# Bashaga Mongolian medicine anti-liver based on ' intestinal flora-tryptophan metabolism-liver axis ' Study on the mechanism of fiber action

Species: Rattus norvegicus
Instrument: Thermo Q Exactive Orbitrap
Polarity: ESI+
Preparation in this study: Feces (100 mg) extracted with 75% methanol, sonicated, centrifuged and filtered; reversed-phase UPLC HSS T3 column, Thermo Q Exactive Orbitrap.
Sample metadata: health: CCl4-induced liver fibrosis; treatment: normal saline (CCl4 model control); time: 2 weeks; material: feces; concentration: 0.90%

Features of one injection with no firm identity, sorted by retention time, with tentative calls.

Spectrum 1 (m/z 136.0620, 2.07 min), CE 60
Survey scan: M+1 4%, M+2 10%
(55.9353,4)
(56.9432,2)
(67.0300,4) "C3H3N2+ (C2H3N3 lost)"
(71.9302,2)
(72.9380,9)
(90.9484,6)
(92.0250,6) "C4H2N3+ (CH4N2 lost)"
(94.0407,7) "C4H4N3+ (CH2N2 lost)"
(108.9588,1)
(109.0514,2) "C4H5N4+ (HCN lost)"
(119.0357,33) "C5H3N4+ (NH3 lost)"
(125.9614,1)
(136.0620,100) "precursor"
Interpretation: Ion formula C5H6N5+; adduct and structure open. A better scan would help confirm this. (p = 0.96)

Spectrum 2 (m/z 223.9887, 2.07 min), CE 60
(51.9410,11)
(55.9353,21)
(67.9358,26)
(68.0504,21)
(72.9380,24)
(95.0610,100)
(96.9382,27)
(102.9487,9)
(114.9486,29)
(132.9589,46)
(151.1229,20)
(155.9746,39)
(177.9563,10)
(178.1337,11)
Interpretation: Reads as inorganic or metal-containing ion. (p = 0.80)

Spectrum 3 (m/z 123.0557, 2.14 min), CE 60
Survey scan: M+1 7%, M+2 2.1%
(54.0348,4) "C3H4N+ (C3H3NO lost)"
(68.0504,10) "C4H6N+ (C2HNO lost)"
(80.0503,3)
(81.0455,100) "C4H5N2+ (C2H2O lost)"
(95.0610,40) "C5H7N2+ (CO lost)"
(96.0450,7) "C5H6NO+ (HCN lost)"
(123.0556,34) "precursor"
Interpretation: Tentatively imidazole propionate, O=C(O)CCc1c[nH]cn1 (C6H8N2O2, [M+H-H2O]+). (p = 0.51).
Chance of each structure for C6H8N2O2 [M+H-H2O]+: imidazole propionate, O=C(O)CCc1c[nH]cn1 (0.51); other (0.49)

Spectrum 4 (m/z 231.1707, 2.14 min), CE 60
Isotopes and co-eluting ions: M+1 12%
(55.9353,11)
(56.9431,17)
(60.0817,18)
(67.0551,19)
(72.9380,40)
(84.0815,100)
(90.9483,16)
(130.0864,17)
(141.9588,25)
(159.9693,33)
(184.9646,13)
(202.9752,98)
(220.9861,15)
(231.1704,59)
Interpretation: Tentatively (5-acetamido-5-carboxypentyl)-trimethylazanium, CC(=O)NC(CCCC[N+](C)(C)C)C(=O)O (C11H23N2O3, [M]+). Much of the strong signal is not assigned to this ion.

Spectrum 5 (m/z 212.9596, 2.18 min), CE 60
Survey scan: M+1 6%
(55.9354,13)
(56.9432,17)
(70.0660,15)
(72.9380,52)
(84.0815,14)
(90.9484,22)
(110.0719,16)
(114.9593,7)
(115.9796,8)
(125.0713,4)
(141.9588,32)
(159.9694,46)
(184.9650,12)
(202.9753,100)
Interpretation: Reads as inorganic or metal-containing ion. (p = 0.80)

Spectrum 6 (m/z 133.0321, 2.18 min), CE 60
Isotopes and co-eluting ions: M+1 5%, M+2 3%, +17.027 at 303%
(53.0395,8) "C4H5+ (CH4O2S lost)"
(57.9357,19)
(58.9959,18) "C2H3S+ (C3H6O2 lost)"
(61.0116,100) "C2H5S+ (C3H4O2 lost)"
(72.0036,14)
(72.9380,13)
(73.9305,20)
(73.9383,8)
(74.9384,20)
(85.0114,11) "C4H5S+ (CH4O2 lost)"
(85.0291,9) "C4H5O2+ (CH4S lost)"
(87.0270,87) "C4H7S+ (CH2O2 lost)"
(92.9488,8)
(133.0320,26) "precursor"
Interpretation: Ion C5H9O2S+, likely [M+H]+ of C5H8O2S; structure open. (p = 0.89).
Chance of each structure for C5H8O2S [M+H]+: 3-methylsulfanyloxolan-2-one, CSC1CCOC1=O (0.42); other (0.58)

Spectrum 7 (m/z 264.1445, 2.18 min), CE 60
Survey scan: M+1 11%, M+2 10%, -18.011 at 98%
(53.0395,11) "C4H5+"
(55.0552,58) "C4H7+"
(56.0505,19) "C3H6N+"
(59.0501,14) "C3H7O+"
(69.0344,13) "C4H5O+"
(72.9379,12)
(81.0342,72) "C5H5O+"
(82.0659,18) "C5H8N+"
(83.0499,31) "C5H7O+"
(84.0815,58) "C5H10N+"
(100.0761,12) "C5H10NO+"
(101.0603,20) "C5H9O2+"
(112.0764,38) "C6H10NO+"
(246.1339,100)
Interpretation: Ion C11H22NO6+, likely [M+H]+ of C11H21NO6; structure open. (p = 0.85)

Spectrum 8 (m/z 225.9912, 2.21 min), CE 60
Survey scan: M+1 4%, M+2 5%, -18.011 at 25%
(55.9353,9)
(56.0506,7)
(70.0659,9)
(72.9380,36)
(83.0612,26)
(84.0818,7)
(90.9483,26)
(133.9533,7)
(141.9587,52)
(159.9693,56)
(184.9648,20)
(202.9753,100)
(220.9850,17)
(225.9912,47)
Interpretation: Reads as inorganic or metal-containing ion. (p = 0.80)
